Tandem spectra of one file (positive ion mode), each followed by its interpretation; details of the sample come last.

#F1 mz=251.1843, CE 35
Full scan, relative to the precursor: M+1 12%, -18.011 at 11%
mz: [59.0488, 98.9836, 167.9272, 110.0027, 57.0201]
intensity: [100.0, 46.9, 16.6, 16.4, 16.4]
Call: Best ion formula, uncertain: C12H27O5+. Elutes at 663 s.
Structure candidates for C12H26O5 [M+H]+, most likely first: Tetrapropylene glycol, CC(O)COC(C)COC(C)COC(C)CO, p=0.28; something else, p=0.72
Fragment ions: 59.0488 = C3H7O+

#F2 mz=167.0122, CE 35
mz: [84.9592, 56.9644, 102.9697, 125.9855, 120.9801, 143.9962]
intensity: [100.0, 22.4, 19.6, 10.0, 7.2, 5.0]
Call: Reads as inorganic or metal-containing ion. Elutes at 663 s.

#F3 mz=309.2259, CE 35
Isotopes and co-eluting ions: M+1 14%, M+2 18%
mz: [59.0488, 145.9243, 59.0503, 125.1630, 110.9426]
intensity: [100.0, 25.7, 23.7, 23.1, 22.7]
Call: [M+H]+ of C15H32O6; best candidate, uncertain: PPG (5), CC(O)COC(C)COC(C)COC(C)COC(C)CO. A better scan would help confirm this. Elutes at 663 s.
Structure candidates for C15H32O6 [M+H]+, most likely first: PPG (5), CC(O)COC(C)COC(C)COC(C)COC(C)CO, p=0.55; something else, p=0.45
Fragment ions: 59.0488 = C3H7O+

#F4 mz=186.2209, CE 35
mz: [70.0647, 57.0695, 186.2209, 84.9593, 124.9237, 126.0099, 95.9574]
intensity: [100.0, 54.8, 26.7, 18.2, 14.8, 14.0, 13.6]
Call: Ion formula C12H28N+; adduct and structure open. Elutes at 664 s.

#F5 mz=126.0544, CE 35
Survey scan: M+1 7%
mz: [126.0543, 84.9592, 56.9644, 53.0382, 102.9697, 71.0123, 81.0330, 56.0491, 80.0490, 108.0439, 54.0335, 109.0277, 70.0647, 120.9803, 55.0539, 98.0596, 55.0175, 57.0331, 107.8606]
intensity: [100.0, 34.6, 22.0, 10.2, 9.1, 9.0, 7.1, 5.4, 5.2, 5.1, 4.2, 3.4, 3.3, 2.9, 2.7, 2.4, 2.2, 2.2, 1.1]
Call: Likely formula C6H7NO2 ([M+H]+, ion C6H8NO2+). Elutes at 664 s.

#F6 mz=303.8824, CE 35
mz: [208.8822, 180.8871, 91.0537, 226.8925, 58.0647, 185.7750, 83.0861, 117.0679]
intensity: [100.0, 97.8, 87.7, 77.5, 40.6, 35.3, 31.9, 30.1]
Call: Reads as inorganic or metal-containing ion. The spectrum may be mixed. Elutes at 664 s.

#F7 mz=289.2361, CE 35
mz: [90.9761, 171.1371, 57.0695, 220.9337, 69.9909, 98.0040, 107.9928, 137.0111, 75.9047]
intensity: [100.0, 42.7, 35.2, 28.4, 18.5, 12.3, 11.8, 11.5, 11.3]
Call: Likely formula C16H32O4 ([M+H]+, ion C16H33O4+). Some main peaks are unassigned, so the spectrum may be mixed. The spectrum may be mixed. Elutes at 664 s.

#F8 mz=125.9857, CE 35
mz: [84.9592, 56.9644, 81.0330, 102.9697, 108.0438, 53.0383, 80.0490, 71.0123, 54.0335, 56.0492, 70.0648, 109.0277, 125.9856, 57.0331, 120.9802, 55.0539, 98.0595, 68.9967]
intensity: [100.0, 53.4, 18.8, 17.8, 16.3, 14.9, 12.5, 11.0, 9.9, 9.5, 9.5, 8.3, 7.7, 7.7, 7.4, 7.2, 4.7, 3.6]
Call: Reads as calcium adduct ion (CaC3H4NO2+). The spectrum may be mixed. Elutes at 664 s.

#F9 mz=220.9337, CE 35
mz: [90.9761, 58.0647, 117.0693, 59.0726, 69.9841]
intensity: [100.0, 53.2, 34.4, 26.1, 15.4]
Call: Unknown. Elutes at 665 s.

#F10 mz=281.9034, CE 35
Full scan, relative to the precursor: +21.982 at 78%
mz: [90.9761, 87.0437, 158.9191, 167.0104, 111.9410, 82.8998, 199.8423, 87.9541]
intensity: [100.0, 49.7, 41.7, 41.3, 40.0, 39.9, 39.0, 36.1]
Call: Reads as inorganic or metal-containing ion. Elutes at 665 s.

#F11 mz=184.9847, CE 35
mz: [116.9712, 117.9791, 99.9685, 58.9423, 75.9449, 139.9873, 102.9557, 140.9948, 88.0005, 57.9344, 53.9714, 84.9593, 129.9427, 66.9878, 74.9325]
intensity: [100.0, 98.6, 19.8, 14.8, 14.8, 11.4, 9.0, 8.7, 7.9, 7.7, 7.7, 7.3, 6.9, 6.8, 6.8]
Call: Reads as inorganic or metal-containing ion. Elutes at 666 s.

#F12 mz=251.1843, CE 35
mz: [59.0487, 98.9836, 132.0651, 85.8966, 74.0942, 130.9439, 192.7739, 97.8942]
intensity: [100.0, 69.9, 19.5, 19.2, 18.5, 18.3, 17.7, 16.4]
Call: Best ion formula, uncertain: C12H27O5+. A better scan would help confirm this. Some main peaks are unassigned, so the spectrum may be mixed. Elutes at 666 s.

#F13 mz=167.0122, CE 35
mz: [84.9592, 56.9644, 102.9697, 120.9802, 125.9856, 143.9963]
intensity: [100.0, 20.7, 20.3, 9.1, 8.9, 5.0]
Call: Reads as inorganic or metal-containing ion. Elutes at 666 s.

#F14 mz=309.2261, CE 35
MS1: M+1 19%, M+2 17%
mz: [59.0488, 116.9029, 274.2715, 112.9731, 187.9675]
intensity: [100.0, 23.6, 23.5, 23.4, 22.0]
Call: [M+H]+ of C15H32O6; best candidate, uncertain: PPG (5), CC(O)COC(C)COC(C)COC(C)COC(C)CO. Elutes at 666 s.
Structure candidates for C15H32O6 [M+H]+, most likely first: PPG (5), CC(O)COC(C)COC(C)COC(C)COC(C)CO, p=0.60; 1,2,3-Tris((1-ethoxy)ethoxy)propane, CCOC(C)OCC(COC(C)OCC)OC(C)OCC, p=0.05; CC(O)COCC(C)OC(C)COCC(C)OC(C)CO, p=0.03; something else, p=0.32
Fragment ions: 59.0488 = C3H7O+

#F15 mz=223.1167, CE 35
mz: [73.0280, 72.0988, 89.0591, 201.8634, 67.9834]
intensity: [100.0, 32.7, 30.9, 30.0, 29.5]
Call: Best ion formula, uncertain: C9H19O6+. Elutes at 666 s.
Fragment ions: 73.0280 = C3H5O2+; 89.0591 = C4H9O2+

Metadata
Organism: Homo sapiens
Acquired on: Obitrap ID-X Tribrid
Study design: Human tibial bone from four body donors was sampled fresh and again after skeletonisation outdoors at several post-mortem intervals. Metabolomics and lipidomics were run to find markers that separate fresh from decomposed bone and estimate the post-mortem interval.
Method: HILIC, positive ESI, metabolomics
Material: tibial bone
Clinical group: deceased body donor
Time: 2-10 days (fresh, pre-placement)
Decomposition stage: Fresh
Dataset: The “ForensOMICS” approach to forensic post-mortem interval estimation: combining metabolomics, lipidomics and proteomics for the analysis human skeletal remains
